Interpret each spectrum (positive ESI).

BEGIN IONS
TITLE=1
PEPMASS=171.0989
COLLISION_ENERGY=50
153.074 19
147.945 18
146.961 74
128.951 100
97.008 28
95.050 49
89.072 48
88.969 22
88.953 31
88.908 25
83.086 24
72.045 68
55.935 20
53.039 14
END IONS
No formula scored well. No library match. The spectrum may be mixed. RT 1.6 min.

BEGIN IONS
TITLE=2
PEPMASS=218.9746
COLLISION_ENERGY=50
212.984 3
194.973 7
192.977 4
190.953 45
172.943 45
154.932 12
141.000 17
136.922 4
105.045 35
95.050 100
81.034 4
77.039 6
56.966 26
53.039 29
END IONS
Reads as inorganic or metal-containing ion. A better scan would help confirm this. (p = 0.78) The spectrum may be mixed. RT 1.6 min.

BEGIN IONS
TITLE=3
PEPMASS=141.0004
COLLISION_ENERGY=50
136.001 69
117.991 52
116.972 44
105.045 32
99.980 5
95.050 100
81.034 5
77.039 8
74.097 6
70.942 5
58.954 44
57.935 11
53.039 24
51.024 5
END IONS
Ion formula C6H5O2S+; adduct and structure open. Some main peaks are unassigned, so the spectrum may be mixed. The spectrum may be mixed. RT 1.6 min.

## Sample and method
Mass spectrometer: Thermo Q Exactive HF hybrid Orbitrap
Run details: run type: pooled QC; material: Phytoplankton
Title: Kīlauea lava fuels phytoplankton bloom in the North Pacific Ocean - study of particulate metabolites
